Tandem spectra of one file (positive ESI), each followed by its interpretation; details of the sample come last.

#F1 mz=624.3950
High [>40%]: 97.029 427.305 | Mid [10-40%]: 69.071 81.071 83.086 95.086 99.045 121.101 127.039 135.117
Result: [M+NH4]+ of C30H54O12; a weak lead is CCCCCCCCC=CCCCCCCCC(=O)OCC1OC(OC2OC(CO)C(O)C(O)C2O)C(O)C(O)C1O or something close to it. CE 27.5.
Annotated peaks: 427.305 C24H43O6+; 135.117 C10H15+; 127.039 C6H7O3+; 121.101 C9H13+; 99.045 C5H7O2+; 97.029 C5H5O2+; 95.086 C7H11+; 83.086 C6H11+; 81.071 C6H9+; 69.071 C5H9+

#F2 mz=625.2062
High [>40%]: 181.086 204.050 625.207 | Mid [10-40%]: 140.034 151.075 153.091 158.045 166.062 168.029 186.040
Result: Fragments with one fitting formula: 140.034 C6H6NO3+. Tentative formulas, best first: C22H38N2NaO17+, score 0.15. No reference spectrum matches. CE 27.5.

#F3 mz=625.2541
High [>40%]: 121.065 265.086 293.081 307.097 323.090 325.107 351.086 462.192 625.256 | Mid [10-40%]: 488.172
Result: [M+H]+ of C36H36N2O8; probably Grossamide or its isomer, COc1cc(C2Oc3c(OC)cc(C=CC(=O)NCCc4ccc(O)cc4)cc3C2C(=O)NCCc2ccc(O)cc2)ccc1O or a near isomer. CE 27.5.
Annotated peaks: 625.256 C36H37N2O8+ (precursor); 488.172 C28H26NO7+; 462.192 C27H28NO6+; 351.086 C20H15O6+; 325.107 C19H17O5+; 323.090 C19H15O5+; 307.097 C19H15O4+; 293.081 C18H13O4+; 265.086 C17H13O3+; 121.065 C8H9O+
Ranked candidates for C36H36N2O8 [M+H]+: 35% Grossamide or its isomer, COc1cc(C2Oc3c(OC)cc(C=CC(=O)NCCc4ccc(O)cc4)cc3C2C(=O)NCCc2ccc(O)cc2)ccc1O; 5% COc1cc(C=C(C(=O)NCCc2ccc(O)cc2)C(=Cc2ccc(O)c(OC)c2)C(=O)NCCc2ccc(O)cc2)ccc1O; 3% COc1cc(O)cc(C2Oc3c(OC)cc(C=CC(=O)NCCc4ccc(O)cc4)cc3C2C(=O)NCCc2ccc(O)cc2)c1; 57% other

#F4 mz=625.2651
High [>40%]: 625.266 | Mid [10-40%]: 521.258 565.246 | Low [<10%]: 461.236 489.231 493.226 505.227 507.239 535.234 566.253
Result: Tentative composition C35H37N4O7+. CE 27.5.
Annotated peaks: 625.266 C35H37N4O7+ (precursor); 535.234 C32H31N4O4+ loss of C3H6O3; 521.258 C34H35NO4+•; 505.227 C33H31NO4+•; 493.226 C32H31NO4+•; 461.236 C32H31NO2+•

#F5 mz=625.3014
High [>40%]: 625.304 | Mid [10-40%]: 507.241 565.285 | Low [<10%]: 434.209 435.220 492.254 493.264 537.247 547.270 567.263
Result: Tentative formulas, best first: C30H50NaO10S+, score 0.31; C36H41N4O6+, score 0.14. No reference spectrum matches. CE 27.5.

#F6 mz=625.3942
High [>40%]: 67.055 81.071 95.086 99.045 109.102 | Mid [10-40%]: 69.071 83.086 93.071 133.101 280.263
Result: Tentative composition C34H57O10+. CE 27.5.
Annotated peaks: 133.101 C10H13+; 109.102 C8H13+; 99.045 C5H7O2+; 95.086 C7H11+; 93.071 C7H9+; 83.086 C6H11+; 81.071 C6H9+; 69.071 C5H9+; 67.055 C5H7+

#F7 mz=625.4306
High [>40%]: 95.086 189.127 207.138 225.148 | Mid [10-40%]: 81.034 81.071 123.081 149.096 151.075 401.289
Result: Tentative composition C35H61O9+. CE 27.5.
Annotated peaks: 401.289 C22H41O6+; 225.148 C13H21O3+; 207.138 C13H19O2+; 189.127 C13H17O+; 151.075 C9H11O2+; 149.096 C10H13O+; 123.081 C8H11O+; 95.086 C7H11+; 81.071 C6H9+; 81.034 C5H5O+

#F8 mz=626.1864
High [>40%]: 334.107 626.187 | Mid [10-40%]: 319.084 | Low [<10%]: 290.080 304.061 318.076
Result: Tentative formulas, best first: C31H32NO13+, score 0.84. The first would be C31H31NO13 as [M+H]+. Assuming C31H32NO13+: main product ions: 334.107 C20H16NO4+, 318.076 C19H12NO4+, 304.061 C18H10NO4+, 290.080 C18H12NO3+. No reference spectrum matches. CE 27.5.

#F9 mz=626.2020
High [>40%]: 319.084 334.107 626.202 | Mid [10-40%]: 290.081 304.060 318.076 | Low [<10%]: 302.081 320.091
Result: Tentative formulas, best first: C35H32NO10+, score 0.54. Assuming C35H32NO10+: assigned ions: 334.107 C20H16NO4+, 318.076 C19H12NO4+, 304.060 C18H10NO4+, 290.081 C18H12NO3+. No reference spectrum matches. CE 27.5.

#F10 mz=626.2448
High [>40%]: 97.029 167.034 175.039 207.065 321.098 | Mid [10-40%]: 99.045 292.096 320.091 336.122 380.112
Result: Likely formula C29H36O14 ([M+NH4]+, ion C29H40NO14+). CE 27.5.
Annotated peaks: 380.112 C18H20O9+•; 336.122 C17H20O7+•; 321.098 C16H17O7+; 320.091 C19H14NO4+; 292.096 C18H14NO3+; 207.065 C11H11O4+; 175.039 C10H7O3+; 167.034 C8H7O4+; 99.045 C5H7O2+; 97.029 C5H5O2+

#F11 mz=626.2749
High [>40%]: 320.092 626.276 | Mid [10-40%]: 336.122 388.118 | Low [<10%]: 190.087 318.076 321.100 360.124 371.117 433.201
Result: Tentative formulas, best first: C37H40NO8+, score 0.76. The first would be C37H39NO8 as [M+H]+. Assuming C37H40NO8+: fragment formulas: 433.201 C27H29O5+, 388.118 C23H18NO5+, 360.124 C22H18NO4+, 336.122 C20H18NO4+, 320.092 C19H14NO4+, 318.076 C19H12NO4+, 190.087 C11H12NO2+. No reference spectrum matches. CE 27.5.

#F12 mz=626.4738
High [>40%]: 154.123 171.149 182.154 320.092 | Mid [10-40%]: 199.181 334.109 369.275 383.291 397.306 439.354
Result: Fragments with one fitting formula: 171.149 C9H19N2O+, 154.123 C9H16NO+. No formula scored well. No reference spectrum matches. CE 27.5.

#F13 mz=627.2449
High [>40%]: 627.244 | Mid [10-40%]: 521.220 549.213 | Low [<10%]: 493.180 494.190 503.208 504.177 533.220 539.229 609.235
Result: Likely formula C34H34N4O8 ([M+H]+, ion C34H35N4O8+). CE 27.5.
Annotated peaks: 627.244 C34H35N4O8+ (precursor); 609.235 C34H33N4O7+ loss of H2O; 549.213 C32H29N4O5+ loss of C2H6O3; 539.229 C31H31N4O5+ loss of C3H4O3; 521.220 C31H29N4O4+; 504.177 C27H26N3O7+; 493.180 C33H23N3O2+•

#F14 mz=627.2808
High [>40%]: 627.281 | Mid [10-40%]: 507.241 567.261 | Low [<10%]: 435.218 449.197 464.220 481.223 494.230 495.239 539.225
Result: Likely formula C35H38N4O7 ([M+H]+, ion C35H39N4O7+). CE 27.5.
Annotated peaks: 627.281 C35H39N4O7+ (precursor); 567.261 C33H35N4O5+ loss of C2H4O2
Ranked candidates for C35H38N4O7 [M+H]+: 29% CCC1c2cc3[nH]c4c(c3C)C(=O)C(O)(C(=O)OC)c4c3nc(cc4[nH]c(cc(n2)C1C)c(C(C)=O)c4C)C(C)C3CCC(=O)O; 3% CC(=O)c1c(C)c2[nH]c1=Cc1[nH]c(c(CCC(=O)O)c1C)C=c1[nH]c(c(CCC(=O)O)c1C)=Cc1[nH]c(c(C)c1CCC(=O)O)C=2 (in silico); 68% other

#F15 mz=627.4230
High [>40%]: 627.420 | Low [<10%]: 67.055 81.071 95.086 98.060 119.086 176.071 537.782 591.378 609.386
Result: Fragments with one fitting formula: 119.086 C9H11+, 98.060 C5H8NO+, 95.086 C7H11+. No formula scored well. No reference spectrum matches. CE 27.5.

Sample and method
Source given for the study: Coptis chinensis
Acquired on: Q Exactive
Study: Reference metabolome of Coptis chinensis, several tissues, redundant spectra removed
